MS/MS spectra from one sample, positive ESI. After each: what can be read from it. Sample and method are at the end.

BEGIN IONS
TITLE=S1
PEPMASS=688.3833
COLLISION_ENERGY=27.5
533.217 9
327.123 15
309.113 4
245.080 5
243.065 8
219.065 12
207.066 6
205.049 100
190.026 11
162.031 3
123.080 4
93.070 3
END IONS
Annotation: Formula candidates: C41H54NO8+ (score 0.23, explains 94%).

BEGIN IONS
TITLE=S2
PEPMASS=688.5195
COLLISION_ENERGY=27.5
301.273 4
257.246 4
221.138 4
177.112 19 C8H17O4+
133.086 45 C6H13O3+
117.091 7 C6H13O2+
109.101 5 C8H13+
97.101 4
95.086 4
93.070 4 C7H9+
89.060 100 C4H9O2+
87.045 9 C4H7O2+
85.102 18 C6H13+
83.086 4
81.070 5 C6H9+
79.055 4
73.065 10 C4H9O+
71.086 25 C5H11+
69.070 4
67.055 9 C5H7+
57.071 34 C4H9+
55.055 3
END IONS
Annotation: Tentatively CCCCCCCCCCCCOCCOCCOCCOCCOCCOCCOCCOCCOCCOCCOCCO or a related isomer (C34H70O12, [M+NH4]+). Confidence 0.55.
Candidates for C34H70O12 [M+NH4]+, with the chance of each: CCCCCCCCCCCCOCCOCCOCCOCCOCCOCCOCCOCCOCCOCCOCCO: 0.55; not listed: 0.45

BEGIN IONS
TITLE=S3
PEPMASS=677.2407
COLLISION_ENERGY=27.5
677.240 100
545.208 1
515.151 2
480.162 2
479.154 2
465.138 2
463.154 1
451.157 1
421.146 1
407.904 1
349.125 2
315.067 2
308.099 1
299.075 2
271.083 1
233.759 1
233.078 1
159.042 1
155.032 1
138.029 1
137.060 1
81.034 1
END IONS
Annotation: Small ions: 81.034 C5H5O+.

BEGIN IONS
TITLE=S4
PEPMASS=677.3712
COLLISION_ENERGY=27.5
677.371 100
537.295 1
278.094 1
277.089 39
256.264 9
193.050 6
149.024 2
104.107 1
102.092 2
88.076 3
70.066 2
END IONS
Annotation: Small ions: 102.092 C5H12NO+, 88.076 C4H10NO+.

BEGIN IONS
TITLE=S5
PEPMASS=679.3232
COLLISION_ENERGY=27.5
679.323 100 C40H48NaO8+ precursor
555.199 1 C31H32NaO8+
351.156 6 C20H24NaO4+
281.079 1 C15H14NaO4+
133.086 1
89.060 2
87.044 1 C4H7O2+
69.920 1
69.916 1
END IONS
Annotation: Ion formula probably C40H48NaO8+. Confidence 0.72.

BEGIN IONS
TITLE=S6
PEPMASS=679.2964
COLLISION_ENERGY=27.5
647.270 30 C34H39N4O9+
522.223 44 C28H32N3O7+
490.197 85 C27H28N3O6+
464.219 66 C26H30N3O5+
337.118 100 C19H17N2O4+
325.118 41 C18H17N2O4+
315.133 33 C17H19N2O4+
309.123 34 C18H17N2O3+
299.139 30 C17H19N2O3+
297.123 58 C17H17N2O3+
293.128 30 C18H17N2O2+
291.112 26 C18H15N2O2+
279.112 41 C17H15N2O2+
263.117 38 C17H15N2O+
251.118 25 C16H15N2O+
204.065 30 C11H10NO3+
166.086 79 C9H12NO2+
146.060 28 C9H8NO+
138.091 42 C8H12NO+
120.081 25 C8H10N+
110.097 35 C7H12N+
100.112 45 C6H14N+
END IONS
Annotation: [M+H]+ of C35H42N4O10; best candidate, uncertain: Hv-NCC-1, COC(=O)C1C(=O)c2c([nH]c(Cc3[nH]c(C=O)c(C)c3CCO)c2C)C1c1[nH]c(CC2NC(=O)C(C(O)CO)=C2C)c(C)c1CCC(=O)O. Confidence 0.56.
Candidates for C35H42N4O10 [M+H]+, with the chance of each: Hv-NCC-1, COC(=O)C1C(=O)c2c([nH]c(Cc3[nH]c(C=O)c(C)c3CCO)c2C)C1c1[nH]c(CC2NC(=O)C(C(O)CO)=C2C)c(C)c1CCC(=O)O: 0.56; not listed: 0.44

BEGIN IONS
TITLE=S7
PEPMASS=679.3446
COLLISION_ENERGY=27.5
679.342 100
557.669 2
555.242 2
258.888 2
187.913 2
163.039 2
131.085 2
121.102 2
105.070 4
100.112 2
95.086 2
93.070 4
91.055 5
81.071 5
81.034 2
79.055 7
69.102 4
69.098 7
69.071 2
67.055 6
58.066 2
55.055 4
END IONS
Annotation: Small ions: 131.085 C10H11+, 121.102 C9H13+, 105.070 C8H9+, 100.112 C6H14N+, 95.086 C7H11+, 93.070 C7H9+, 91.055 C7H7+, 81.071 C6H9+, 81.034 C5H5O+, 79.055 C6H7+, 67.055 C5H7+, 58.066 C3H8N+, 55.055 C4H7+. Possible markers: 91.055 (benzyl or tropylium).

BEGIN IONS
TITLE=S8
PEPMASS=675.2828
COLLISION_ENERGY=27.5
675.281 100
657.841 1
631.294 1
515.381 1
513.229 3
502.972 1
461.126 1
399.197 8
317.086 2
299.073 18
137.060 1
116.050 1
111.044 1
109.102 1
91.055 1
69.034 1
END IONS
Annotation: Neutral losses: C6H10O5 to 513.229. Small ions: 116.050 C8H6N+.

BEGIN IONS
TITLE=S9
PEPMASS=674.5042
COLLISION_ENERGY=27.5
327.122 4
287.258 5 C17H35O3+
243.232 8 C15H31O2+
221.138 3
219.065 4
206.053 4
205.049 30 C11H9O4+
199.206 3
190.026 4
177.112 19 C8H17O4+
155.180 5 C11H23+
133.086 51 C6H13O3+
117.091 8 C6H13O2+
99.117 4 C7H15+
97.101 4 C7H13+
89.060 100 C4H9O2+
87.045 9 C4H7O2+
85.102 20 C6H13+
73.066 9 C4H9O+
71.086 22 C5H11+
57.071 34 C4H9+
END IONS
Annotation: Tentatively CCCCCCCCCCCOCCOCCOCCOCCOCCOCCOCCOCCOCCOCCOCCO or a related isomer (C33H68O12, [M+NH4]+). Confidence 0.63.
Candidates for C33H68O12 [M+NH4]+, with the chance of each: CCCCCCCCCCCOCCOCCOCCOCCOCCOCCOCCOCCOCCOCCOCCO: 0.63; not listed: 0.37

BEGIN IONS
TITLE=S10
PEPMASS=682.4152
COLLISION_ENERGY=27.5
467.315 42
439.320 100 C29H43O3+
421.310 18
393.314 66 C28H41O+
233.153 55 C15H21O2+
207.174 30 C14H23O+
205.158 72 C14H21O+
189.164 73 C14H21+
187.148 72 C14H19+
177.164 19 C13H21+
175.148 25 C13H19+
173.132 36 C13H17+
159.117 34 C12H15+
147.117 21 C11H15+
145.101 33 C11H13+
133.101 28 C10H13+
121.102 19 C9H13+
119.086 26 C9H11+
107.086 28 C8H11+
105.070 26 C8H9+
85.029 25 C4H5O2+
81.070 27 C6H9+
END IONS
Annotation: Likely Ilexsaponin A1, CC1CCC2(C(=O)OC3OC(CO)C(O)C(O)C3O)CCC3(C)C(=CCC4C5(C)CCC(O)C(C)(C(=O)O)C5CCC43C)C2C1(C)O or a close isomer (C36H56O11, [M+NH4]+). Confidence 0.83.

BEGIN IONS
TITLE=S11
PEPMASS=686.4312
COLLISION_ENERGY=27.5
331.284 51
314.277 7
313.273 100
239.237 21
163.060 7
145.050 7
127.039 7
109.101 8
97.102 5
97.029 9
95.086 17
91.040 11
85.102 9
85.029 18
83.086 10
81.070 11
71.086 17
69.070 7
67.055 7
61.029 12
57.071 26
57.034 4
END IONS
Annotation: Formula candidates: C32H64NO14+ (score 0.77, explains 97%). If right, neutral C32H60O14, [M+NH4]+. Assuming C32H64NO14+: assigned ions: 331.284 C19H39O4+, 313.273 C19H37O3+, 239.237 C16H31O+, 163.060 C6H11O5+, 145.050 C6H9O4+, 127.039 C6H7O3+, 109.101 C8H13+, 97.102 C7H13+, 97.029 C5H5O2+, 95.086 C7H11+, 91.040 C3H7O3+, 85.102 C6H13+, 85.029 C4H5O2+, 83.086 C6H11+, 81.070 C6H9+, 71.086 C5H11+, 69.070 C5H9+, 67.055 C5H7+, 61.029 C2H5O2+, 57.071 C4H9+, 57.034 C3H5O+.

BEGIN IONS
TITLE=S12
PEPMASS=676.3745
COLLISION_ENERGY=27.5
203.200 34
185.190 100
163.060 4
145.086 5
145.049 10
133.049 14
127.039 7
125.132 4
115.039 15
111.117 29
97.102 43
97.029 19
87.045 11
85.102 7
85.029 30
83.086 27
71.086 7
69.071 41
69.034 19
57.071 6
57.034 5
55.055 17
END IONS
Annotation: Formula candidates: C29H58NO16+ (score 0.86, explains 100%). If right, neutral C29H54O16, [M+NH4]+. Assuming C29H58NO16+: peaks explained: 203.200 C12H27O2+, 185.190 C12H25O+, 163.060 C6H11O5+, 145.086 C7H13O3+, 145.049 C6H9O4+, 133.049 C5H9O4+, 127.039 C6H7O3+, 125.132 C9H17+, 115.039 C5H7O3+, 111.117 C8H15+, 97.102 C7H13+, 97.029 C5H5O2+, 87.045 C4H7O2+, 85.102 C6H13+, 85.029 C4H5O2+, 83.086 C6H11+, 71.086 C5H11+, 69.071 C5H9+, 69.034 C4H5O+, 57.071 C4H9+, 57.034 C3H5O+, 55.055 C4H7+.

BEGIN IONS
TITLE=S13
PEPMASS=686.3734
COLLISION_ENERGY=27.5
375.253 31 C23H35O4+
327.289 80 C20H39O3+
261.221 48 C18H29O+
133.101 28 C10H13+
131.085 28 C10H11+
121.101 35 C9H13+
119.086 29 C9H11+
115.039 77 C5H7O3+
109.101 41 C8H13+
107.086 37 C8H11+
105.070 34 C8H9+
97.029 40 C5H5O2+
95.086 85 C7H11+
93.070 71 C7H9+
91.054 49 C7H7+
81.070 100 C6H9+
81.034 32 C5H5O+
79.055 71 C6H7+
71.086 28 C5H11+
69.034 27 C4H5O+
67.055 92 C5H7+
57.071 38 C4H9+
END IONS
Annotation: Ion formula probably C34H56NO13+. Confidence 0.57.

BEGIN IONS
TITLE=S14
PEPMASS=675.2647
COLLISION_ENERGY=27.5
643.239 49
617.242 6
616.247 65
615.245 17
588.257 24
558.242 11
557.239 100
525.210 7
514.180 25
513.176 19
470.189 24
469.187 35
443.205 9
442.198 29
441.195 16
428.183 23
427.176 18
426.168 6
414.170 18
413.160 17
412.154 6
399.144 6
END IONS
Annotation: Neutral losses: CH4O to 643.239, C2H4O2 to 615.245.

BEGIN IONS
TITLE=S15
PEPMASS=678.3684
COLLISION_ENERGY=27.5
359.149 12 C20H23O6+
337.238 10 C20H33O4+
319.226 24 C20H31O3+
301.215 12 C20H29O2+
273.221 39 C19H29O+
255.210 30 C19H27+
173.131 6
163.060 18 C6H11O5+
145.049 51 C6H9O4+
137.059 6 C8H9O2+
127.039 31 C6H7O3+
121.065 6 C8H9O+
109.029 10 C6H5O2+
105.070 7 C8H9+
100.112 12
97.029 28 C5H5O2+
93.070 7 C7H9+
85.029 100 C4H5O2+
81.034 9 C5H5O+
69.034 20 C4H5O+
61.029 10 C2H5O2+
57.034 7 C3H5O+
END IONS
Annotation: Tentatively CC1(C(=O)OC2OC(CO)C(O)C(O)C2O)CCCC2(C)C3CCC4CC3(CCC12)CC4(CO)OC1OC(CO)C(O)C(O)C1O or a related isomer (C32H52O14, [M+NH4]+). Confidence 0.50.
Candidates for C32H52O14 [M+NH4]+, with the chance of each: CC1(C(=O)OC2OC(COC3OC(CO)C(O)C(O)C3O)C(O)C(O)C2O)CCCC2(C)C3CCC4CC3(CCC12)CC4(O)CO: 0.23; CC1(C(=O)OC2OC(CO)C(O)C(O)C2OC2OC(CO)C(O)C(O)C2O)CCCC2(C)C3CCC4CC3(CCC12)CC4(O)CO (in silico): 0.07; CC1(C(=O)OC2OC(CO)C(O)C(O)C2O)CCCC2(C)C3CCC4CC3(CCC12)CC4(CO)OC1OC(CO)C(O)C(O)C1O: 0.04; not listed: 0.66

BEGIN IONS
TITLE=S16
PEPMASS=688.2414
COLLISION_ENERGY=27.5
387.143 36
369.134 5 C21H21O6+
355.118 11 C20H19O6+
263.091 18 C14H15O5+
193.032 16 C10H9O2S+
191.070 100 C11H11O3+
181.049 18 C9H9O4+
179.070 6 C10H11O3+
175.076 6 C11H11O2+
167.070 9 C9H11O3+
166.086 5 C9H12NO2+
163.075 20 C10H11O2+
161.060 5 C10H9O2+
151.039 81 C8H7O3+
148.052 9
147.044 9 C9H7O2+
137.060 61 C8H9O2+
131.049 31 C9H7O+
119.049 8 C8H7O+
103.055 19 C8H7+
95.050 5 C6H7O+
91.055 7 C7H7+
END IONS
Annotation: Ion formula probably C34H42NO12S+. Confidence 0.53.

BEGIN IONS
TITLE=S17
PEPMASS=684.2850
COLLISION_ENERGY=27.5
421.164 7
343.154 12 C20H23O5+
331.153 67 C19H23O5+
313.143 16 C19H21O4+
287.128 18 C17H19O4+
285.112 8 C17H17O4+
255.101 10 C16H15O3+
227.106 11 C15H15O2+
195.081 6 C14H11O+
189.091 13 C12H13O2+
177.091 10 C11H13O2+
163.075 13 C10H11O2+
163.060 15 C6H11O5+
161.060 6 C10H9O2+
151.075 36 C9H11O2+
145.049 13 C6H9O4+
137.060 40 C8H9O2+
127.039 8 C6H7O3+
117.055 100 C5H9O3+
103.039 6 C4H7O3+
91.055 6 C7H7+
85.029 26 C4H5O2+
END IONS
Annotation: Ion formula probably C32H46NO15+. Confidence 0.68.

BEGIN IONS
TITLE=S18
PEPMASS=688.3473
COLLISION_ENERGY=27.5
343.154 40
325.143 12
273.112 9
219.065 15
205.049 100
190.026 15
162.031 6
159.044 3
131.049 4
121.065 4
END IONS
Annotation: Formula candidates: C40H50NO9+ (score 0.37, explains 97%).

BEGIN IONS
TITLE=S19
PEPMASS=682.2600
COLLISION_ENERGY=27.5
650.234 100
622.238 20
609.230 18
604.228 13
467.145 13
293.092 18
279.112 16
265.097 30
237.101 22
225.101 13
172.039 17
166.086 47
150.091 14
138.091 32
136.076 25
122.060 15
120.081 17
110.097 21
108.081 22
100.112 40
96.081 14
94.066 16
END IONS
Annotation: Formula candidates: C34H40N3O12+ (score 0.09, explains 100%). Neutral losses: CH4O to 650.234, C2H4O2 to 622.238. Small ions: 150.091 C9H12NO+, 122.060 C7H8NO+, 120.081 C8H10N+, 110.097 C7H12N+, 108.081 C7H10N+, 100.112 C6H14N+, 96.081 C6H10N+, 94.066 C6H8N+. Possible markers: 120.081 (phenylalanine immonium).

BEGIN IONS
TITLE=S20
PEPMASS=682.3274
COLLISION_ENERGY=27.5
219.174 69 C15H23O+
201.163 33 C15H21+
167.070 29 C9H11O3+
159.117 21 C12H15+
145.101 30 C11H13+
137.060 40 C8H9O2+
135.117 100 C10H15+
121.101 62 C9H13+
119.086 34 C9H11+
109.102 36 C8H13+
109.065 44 C7H9O+
107.086 60 C8H11+
105.070 48 C8H9+
100.112 59 C6H14N+
95.086 31 C7H11+
93.070 98 C7H9+
91.055 25 C7H7+
85.029 28 C4H5O2+
81.070 38 C6H9+
79.055 21 C6H7+
69.071 28 C5H9+
55.055 60 C4H7+
END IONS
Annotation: Ion formula probably C30H52NO16+. Confidence 0.57.

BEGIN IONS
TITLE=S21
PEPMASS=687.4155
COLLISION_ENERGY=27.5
345.300 29 C20H41O4+
327.289 16 C20H39O3+
309.278 59 C20H37O2+
291.268 27 C20H35O+
153.127 22 C10H17O+
149.132 34 C11H17+
137.132 32 C10H17+
135.117 17 C10H15+
123.117 33 C9H15+
121.101 17 C9H13+
111.117 17 C8H15+
111.081 16 C7H11O+
109.101 34 C8H13+
107.086 35 C8H11+
95.086 77 C7H11+
93.070 32 C7H9+
85.065 16 C5H9O+
83.086 20 C6H11+
81.070 100 C6H9+
69.071 60 C5H9+
67.055 25 C5H7+
55.055 17 C4H7+
END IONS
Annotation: Ion formula probably C32H63O15+. Confidence 0.81.

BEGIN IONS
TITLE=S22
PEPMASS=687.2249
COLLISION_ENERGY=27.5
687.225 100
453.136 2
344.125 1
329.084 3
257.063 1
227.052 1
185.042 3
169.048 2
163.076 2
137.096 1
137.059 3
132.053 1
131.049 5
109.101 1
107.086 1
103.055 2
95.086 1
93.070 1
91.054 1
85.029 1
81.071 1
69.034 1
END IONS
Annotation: Small ions: 137.096 C9H13O+, 109.101 C8H13+, 107.086 C8H11+, 103.055 C8H7+, 95.086 C7H11+, 93.070 C7H9+, 91.054 C7H7+, 85.029 C4H5O2+, 81.071 C6H9+, 69.034 C4H5O+. Possible markers: 91.054 (benzyl or tropylium).

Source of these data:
Species named by the depositors: Clematis chinensis
Mass spectrometer: Q Exactive
Study: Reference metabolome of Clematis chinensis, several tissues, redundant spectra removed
